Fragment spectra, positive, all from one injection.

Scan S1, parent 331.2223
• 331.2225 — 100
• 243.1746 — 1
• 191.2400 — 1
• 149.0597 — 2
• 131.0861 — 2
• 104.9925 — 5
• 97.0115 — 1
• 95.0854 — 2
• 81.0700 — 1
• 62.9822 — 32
Best ion formula, uncertain: C19H32NaO3+. This ion alone may not settle the call. Retention 444 s.

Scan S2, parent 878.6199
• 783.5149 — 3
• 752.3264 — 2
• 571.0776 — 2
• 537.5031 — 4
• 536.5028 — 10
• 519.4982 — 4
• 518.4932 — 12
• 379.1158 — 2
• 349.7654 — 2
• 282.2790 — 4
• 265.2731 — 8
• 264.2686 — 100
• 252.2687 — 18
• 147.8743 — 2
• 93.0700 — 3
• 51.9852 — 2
Fragments: 518.4932 C34H64NO2+, 264.2686 C18H34N+, 252.2687 C17H34N+. A weak lead: Hex2Cer 34:1;O3, C46H87NO14, [M+H]+. Retention 551 s.

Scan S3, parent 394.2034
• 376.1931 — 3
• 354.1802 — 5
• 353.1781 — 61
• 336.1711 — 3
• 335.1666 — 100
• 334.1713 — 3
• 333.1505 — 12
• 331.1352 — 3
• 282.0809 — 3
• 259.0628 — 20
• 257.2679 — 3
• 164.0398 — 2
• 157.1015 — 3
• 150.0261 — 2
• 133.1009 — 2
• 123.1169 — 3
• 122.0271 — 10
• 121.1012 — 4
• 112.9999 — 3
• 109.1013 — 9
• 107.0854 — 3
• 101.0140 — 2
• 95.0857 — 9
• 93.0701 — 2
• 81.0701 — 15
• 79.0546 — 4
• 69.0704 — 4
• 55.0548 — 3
Best ion formula, uncertain: C24H28NO4+. A better scan would help confirm this. Retention 395 s.

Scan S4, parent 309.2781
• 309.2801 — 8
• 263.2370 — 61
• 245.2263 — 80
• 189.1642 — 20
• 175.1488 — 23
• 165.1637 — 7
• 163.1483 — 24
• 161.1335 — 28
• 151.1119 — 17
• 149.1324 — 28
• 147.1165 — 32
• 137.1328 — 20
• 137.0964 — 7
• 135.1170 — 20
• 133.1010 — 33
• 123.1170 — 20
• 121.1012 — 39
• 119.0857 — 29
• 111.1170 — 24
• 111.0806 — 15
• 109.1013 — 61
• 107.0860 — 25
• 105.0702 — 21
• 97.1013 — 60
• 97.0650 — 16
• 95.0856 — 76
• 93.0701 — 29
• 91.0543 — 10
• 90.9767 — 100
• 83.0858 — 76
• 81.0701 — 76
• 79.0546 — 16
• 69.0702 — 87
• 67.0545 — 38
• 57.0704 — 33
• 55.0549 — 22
Main product ions: 245.2263 C18H29+, 83.0858 C6H11+, 81.0701 C6H9+, 69.0702 C5H9+. Likely formula C20H36O2 ([M+H]+, ion C20H37O2+). Retention 472 s.

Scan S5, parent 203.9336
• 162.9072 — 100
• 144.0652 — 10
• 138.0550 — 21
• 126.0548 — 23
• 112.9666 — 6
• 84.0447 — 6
Likely inorganic or metal-containing ion. A better scan would help confirm this. Retention 492 s.

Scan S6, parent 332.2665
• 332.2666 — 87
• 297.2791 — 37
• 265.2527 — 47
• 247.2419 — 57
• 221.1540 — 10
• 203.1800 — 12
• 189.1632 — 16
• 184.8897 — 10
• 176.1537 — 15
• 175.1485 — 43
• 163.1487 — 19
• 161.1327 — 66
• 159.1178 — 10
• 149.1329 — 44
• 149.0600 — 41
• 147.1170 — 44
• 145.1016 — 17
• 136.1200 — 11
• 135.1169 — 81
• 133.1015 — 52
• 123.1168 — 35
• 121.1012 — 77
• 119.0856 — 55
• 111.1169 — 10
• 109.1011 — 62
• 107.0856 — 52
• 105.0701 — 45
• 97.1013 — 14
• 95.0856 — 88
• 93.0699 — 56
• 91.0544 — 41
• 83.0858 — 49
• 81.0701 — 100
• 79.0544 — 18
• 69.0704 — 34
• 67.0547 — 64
Best ion formula, uncertain: C22H35O2+. The selected precursor is its M+1 isotope peak. Retention 475 s.

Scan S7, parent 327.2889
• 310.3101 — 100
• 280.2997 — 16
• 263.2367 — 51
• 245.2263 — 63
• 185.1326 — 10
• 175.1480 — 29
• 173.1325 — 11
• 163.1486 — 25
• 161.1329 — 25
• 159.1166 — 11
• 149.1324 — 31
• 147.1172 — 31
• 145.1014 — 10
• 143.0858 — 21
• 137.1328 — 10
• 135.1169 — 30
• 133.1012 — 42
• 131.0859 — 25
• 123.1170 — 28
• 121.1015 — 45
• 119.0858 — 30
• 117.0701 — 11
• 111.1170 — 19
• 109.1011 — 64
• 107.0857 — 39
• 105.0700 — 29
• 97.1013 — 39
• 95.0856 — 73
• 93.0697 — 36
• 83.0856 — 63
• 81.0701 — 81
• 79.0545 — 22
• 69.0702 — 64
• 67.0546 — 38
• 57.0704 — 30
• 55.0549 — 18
Fragments: 109.1011 C8H13+, 95.0856 C7H11+, 81.0701 C6H9+, 69.0702 C5H9+. Likely formula C20H38O3 ([M+H]+, ion C20H39O3+). Likely class: Fatty Acyls. Retention 394 s.
Possible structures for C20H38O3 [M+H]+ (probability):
0.14 ethyl 8-(3-octyloxiran-2-yl)octanoate, CCCCCCCCC1OC1CCCCCCCC(=O)OCC
0.86 none of these

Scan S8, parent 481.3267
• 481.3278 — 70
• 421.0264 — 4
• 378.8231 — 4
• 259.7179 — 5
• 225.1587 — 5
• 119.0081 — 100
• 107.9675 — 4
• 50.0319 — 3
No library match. Formula candidates: C26H45N2O6+ (55% of fragment height). Retention 564 s.

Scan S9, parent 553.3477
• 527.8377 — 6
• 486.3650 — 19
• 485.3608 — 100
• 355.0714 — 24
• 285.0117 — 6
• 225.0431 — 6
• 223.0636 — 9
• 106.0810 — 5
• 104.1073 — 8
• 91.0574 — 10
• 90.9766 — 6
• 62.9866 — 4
Likely siloxane background ion. A better scan would help confirm this. Retention 492 s.

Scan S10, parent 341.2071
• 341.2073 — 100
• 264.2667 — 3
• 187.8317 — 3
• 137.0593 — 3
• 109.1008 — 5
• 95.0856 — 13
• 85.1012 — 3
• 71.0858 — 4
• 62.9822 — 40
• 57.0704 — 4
Best ion formula, uncertain: C20H30NaO3+. A better scan would help confirm this. Retention 411 s.

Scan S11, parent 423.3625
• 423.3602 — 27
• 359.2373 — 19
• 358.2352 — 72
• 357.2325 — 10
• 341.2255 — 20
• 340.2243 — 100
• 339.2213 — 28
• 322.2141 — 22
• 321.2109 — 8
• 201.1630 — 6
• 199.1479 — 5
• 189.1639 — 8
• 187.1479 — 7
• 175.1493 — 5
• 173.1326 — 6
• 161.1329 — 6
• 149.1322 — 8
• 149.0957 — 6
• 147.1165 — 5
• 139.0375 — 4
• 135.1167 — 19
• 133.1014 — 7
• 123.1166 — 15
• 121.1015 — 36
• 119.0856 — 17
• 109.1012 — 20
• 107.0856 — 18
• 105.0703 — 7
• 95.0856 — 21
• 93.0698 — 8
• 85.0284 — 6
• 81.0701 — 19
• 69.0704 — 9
Fragment formulas: 121.1015 C9H13+, 109.1012 C8H13+, 95.0856 C7H11+. Best ion formula, uncertain: C30H47O+. Much of the strong signal is not assigned to this ion. Retention 415 s.

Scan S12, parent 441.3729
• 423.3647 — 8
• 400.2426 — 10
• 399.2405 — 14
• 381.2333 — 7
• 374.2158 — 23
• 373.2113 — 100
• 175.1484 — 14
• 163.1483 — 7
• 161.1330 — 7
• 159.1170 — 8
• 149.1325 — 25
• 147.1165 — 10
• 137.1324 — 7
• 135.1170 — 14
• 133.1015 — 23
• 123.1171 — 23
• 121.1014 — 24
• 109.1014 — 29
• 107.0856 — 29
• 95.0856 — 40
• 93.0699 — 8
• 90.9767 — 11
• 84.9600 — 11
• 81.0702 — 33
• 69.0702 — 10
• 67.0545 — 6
Ion formula C30H49O2+; adduct and structure open. Likely class: Prenol lipids. Retention 477 s.

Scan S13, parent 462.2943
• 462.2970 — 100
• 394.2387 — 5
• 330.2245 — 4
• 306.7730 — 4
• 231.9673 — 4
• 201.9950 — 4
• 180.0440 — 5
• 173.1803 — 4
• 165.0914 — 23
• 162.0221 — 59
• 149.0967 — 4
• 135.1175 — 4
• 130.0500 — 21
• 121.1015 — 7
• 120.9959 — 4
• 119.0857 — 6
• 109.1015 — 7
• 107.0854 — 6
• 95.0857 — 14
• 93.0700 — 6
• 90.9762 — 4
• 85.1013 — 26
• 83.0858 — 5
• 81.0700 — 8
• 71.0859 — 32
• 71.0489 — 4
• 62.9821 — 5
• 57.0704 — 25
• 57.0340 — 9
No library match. No confident formula. Fragments with one fitting formula: 85.1013 C6H13+, 71.0859 C5H11+, 57.0704 C4H9+. Retention 471 s.

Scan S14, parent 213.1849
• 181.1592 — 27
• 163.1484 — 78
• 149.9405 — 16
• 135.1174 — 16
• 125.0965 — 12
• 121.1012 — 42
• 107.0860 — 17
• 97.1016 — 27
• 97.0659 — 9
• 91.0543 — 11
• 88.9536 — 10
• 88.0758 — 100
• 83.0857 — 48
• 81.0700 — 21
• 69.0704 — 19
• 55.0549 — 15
Main product ions: 181.1592 C12H21O+, 163.1484 C12H19+, 97.1016 C7H13+, 83.0857 C6H11+, 81.0700 C6H9+, 69.0704 C5H9+. Ion formula C13H25O2+; adduct and structure open. Retention 452 s.
